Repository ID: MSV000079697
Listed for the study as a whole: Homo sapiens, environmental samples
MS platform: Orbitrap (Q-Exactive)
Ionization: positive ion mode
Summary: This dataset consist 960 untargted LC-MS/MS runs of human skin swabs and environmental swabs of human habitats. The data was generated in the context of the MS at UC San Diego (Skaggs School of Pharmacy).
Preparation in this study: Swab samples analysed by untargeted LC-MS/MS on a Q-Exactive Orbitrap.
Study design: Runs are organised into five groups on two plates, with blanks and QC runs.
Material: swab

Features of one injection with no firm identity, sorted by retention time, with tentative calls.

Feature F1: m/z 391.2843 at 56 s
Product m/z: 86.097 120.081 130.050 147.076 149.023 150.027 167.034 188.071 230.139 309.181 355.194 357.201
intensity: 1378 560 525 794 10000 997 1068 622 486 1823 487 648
By mass alone: 147.076 C5H11N2O3+, 130.050 C5H8NO3+, 120.081 C8H10N+, 86.097 C5H12N+.

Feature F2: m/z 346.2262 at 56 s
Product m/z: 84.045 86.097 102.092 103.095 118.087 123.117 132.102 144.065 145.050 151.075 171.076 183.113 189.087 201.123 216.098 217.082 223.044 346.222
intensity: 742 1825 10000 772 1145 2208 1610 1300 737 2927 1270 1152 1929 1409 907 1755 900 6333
By mass alone: 144.065 C6H10NO3+, 132.102 C6H14NO2+, 123.117 C9H15+, 118.087 C5H12NO2+, 102.092 C5H12NO+, 86.097 C5H12N+, 84.045 C4H6NO+.

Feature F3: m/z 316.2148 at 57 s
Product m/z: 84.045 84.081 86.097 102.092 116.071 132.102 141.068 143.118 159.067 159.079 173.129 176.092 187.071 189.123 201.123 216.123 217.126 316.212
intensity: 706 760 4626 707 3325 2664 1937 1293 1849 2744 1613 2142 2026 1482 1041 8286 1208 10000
ion: [C4H6NO+] [C5H10N+] [C5H12N+] [C5H12NO+] [C5H10NO2+] [C6H14NO2+ (C10H16O3 lost)] - - - - - [C7H14NO4+ (C9H16O lost)] - - - [C10H18NO4+ (C6H12O lost)] - [precursor]
Likely formula C16H29NO5 ([M+H]+, ion C16H30NO5+). Confidence 0.73.

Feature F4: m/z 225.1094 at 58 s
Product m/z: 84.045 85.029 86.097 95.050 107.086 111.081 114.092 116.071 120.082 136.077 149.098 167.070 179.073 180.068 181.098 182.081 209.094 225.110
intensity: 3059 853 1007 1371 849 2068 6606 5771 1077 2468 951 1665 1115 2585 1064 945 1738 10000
By mass alone: 116.071 C5H10NO2+, 111.081 C7H11O+, 85.029 C4H5O2+.

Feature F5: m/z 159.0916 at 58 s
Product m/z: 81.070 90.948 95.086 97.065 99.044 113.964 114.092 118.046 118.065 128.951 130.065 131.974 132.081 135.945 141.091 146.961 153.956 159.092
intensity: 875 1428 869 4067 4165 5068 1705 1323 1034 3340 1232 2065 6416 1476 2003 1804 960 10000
Likely formula C10H10N2 ([M+H]+, ion C10H11N2+). Much of the strong signal is not assigned to this ion.

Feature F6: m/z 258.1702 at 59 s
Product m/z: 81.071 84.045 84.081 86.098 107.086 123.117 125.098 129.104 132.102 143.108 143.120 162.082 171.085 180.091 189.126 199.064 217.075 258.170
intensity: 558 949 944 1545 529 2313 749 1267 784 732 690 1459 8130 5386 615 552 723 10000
Tentative composition C13H24NO4+. A better scan would help confirm this. Much of the strong signal is not assigned to this ion.

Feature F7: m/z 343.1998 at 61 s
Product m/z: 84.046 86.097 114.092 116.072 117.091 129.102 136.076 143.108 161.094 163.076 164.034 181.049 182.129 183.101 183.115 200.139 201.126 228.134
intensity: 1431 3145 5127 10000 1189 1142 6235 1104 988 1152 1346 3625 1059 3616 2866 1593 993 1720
By mass alone: 136.076 C8H10NO+, 129.102 C6H13N2O+, 117.091 C6H13O2+, 114.092 C6H12NO+, 86.097 C5H12N+.

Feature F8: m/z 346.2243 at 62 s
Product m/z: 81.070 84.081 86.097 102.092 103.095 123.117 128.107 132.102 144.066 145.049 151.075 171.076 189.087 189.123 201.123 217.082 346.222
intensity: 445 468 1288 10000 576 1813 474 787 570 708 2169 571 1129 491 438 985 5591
ion: [C6H9+] [C5H10N+] [C5H12N+] [C5H12NO+] - [C9H15+] [C7H14NO+] [C6H14NO2+] [C6H10NO3+] [C6H9O4+] [C9H11O2+ (C8H21NO4 lost)] - - - - - [precursor]
Tentative composition C17H32NO6+. A better scan would help confirm this. Confidence 0.70.
Chance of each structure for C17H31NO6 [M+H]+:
  CC1(C)CC(O)CC(C)(C)N1CCOC(=O)CCC(=O)OCCO (in silico): 10%
  COC(=O)CC(OCCN1C(C)(C)CC(O)CC1(C)C)C(=O)OC: 3%
  not listed: 87%

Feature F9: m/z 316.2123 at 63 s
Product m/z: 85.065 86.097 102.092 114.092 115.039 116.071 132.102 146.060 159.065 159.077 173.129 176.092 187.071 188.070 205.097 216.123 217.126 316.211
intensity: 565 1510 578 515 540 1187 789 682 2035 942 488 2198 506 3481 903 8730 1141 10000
ion: [C5H9O+] [C5H12N+] [C5H12NO+] [C6H12NO+] [C5H7O3+] [C5H10NO2+] [C6H14NO2+ (C10H16O3 lost)] [C9H8NO+ (C7H22O4 lost)] [C7H11O4+ (C9H19NO lost)] - - [C7H14NO4+ (C9H16O lost)] - - - [C10H18NO4+ (C6H12O lost)] - [precursor]
Likely formula C16H29NO5 ([M+H]+, ion C16H30NO5+). A better scan would help confirm this. Confidence 0.92.
Chance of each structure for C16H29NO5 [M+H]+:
  COC(=O)CCC(=O)OCCN1C(C)(C)CC(O)CC1(C)C: 44%
  C=C(CC(=O)OC)OOCCN1C(C)(C)CC(O)CC1(C)C: 5%
  COC(=O)CCC(=O)OCCN1C(C)(C)CCC(O)C1(C)C: 3%
  not listed: 48%

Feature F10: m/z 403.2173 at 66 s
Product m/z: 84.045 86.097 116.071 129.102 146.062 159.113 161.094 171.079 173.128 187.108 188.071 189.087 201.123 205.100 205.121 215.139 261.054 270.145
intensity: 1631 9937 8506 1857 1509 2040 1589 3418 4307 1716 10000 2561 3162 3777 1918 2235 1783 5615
By mass alone: 159.113 C7H15N2O2+, 129.102 C6H13N2O+, 116.071 C5H10NO2+, 86.097 C5H12N+, 84.045 C4H6NO+.

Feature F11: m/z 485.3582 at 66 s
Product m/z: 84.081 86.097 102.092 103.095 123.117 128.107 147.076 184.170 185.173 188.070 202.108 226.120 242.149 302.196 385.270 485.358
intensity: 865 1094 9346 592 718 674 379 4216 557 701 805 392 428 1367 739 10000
ion: [C5H10N+] [C5H12N+] [C5H12NO+] - [C9H15+] [C7H14NO+] [C5H11N2O3+] [C11H22NO+] - [C11H10NO2+] [C9H16NO4+] - - [C15H28NO5+ (C11H21NO lost)] [C20H37N2O5+ (C6H12O lost)] [precursor]
Tentatively CC1(C)CC(OC(=O)CCC(=O)OC2CC(C)(C)N(CCO)C(C)(C)C2)CC(C)(C)N1CCO (C26H48N2O6, [M+H]+). Confidence 0.68.
Chance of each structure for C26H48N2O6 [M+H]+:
  CC1(C)CC(OC(=O)CCC(=O)OC2CC(C)(C)N(CCO)C(C)(C)C2)CC(C)(C)N1CCO: 68%
  CCON1C(C)(C)CC(OC(=O)CCC(=O)OC2CC(C)(C)N(OCC)C(C)(C)C2)CC1(C)C: 4%
  not listed: 28%

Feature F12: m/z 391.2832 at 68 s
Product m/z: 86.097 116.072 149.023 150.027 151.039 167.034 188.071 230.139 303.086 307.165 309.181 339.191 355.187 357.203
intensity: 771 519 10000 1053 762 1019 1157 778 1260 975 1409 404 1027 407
ion: - - [C8H5O3+] - [C8H7O3+] [C8H7O4+] - - - - - - - -
Tentative composition C24H39O4+. Confidence 0.68.

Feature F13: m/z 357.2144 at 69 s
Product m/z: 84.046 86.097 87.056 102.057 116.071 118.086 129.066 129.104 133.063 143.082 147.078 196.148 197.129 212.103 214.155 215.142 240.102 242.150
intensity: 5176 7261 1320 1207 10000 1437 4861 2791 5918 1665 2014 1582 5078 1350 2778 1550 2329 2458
By mass alone: 143.082 C6H11N2O2+, 129.066 C5H9N2O2+, 118.086 C5H12NO2+, 116.071 C5H10NO2+, 87.056 C3H7N2O+, 86.097 C5H12N+.

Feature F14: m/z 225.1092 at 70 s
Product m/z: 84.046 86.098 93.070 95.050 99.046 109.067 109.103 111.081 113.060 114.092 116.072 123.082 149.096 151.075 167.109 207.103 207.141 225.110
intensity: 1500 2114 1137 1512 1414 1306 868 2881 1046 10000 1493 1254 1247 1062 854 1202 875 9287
By mass alone: 113.060 C6H9O2+, 111.081 C7H11O+.

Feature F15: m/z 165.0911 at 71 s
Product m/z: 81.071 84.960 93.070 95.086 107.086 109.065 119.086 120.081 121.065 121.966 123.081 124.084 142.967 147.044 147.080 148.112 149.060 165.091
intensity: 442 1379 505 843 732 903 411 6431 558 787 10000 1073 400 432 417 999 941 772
By mass alone: 121.065 C8H9O+, 120.081 C8H10N+, 109.065 C7H9O+, 107.086 C8H11+, 95.086 C7H11+, 93.070 C7H9+.
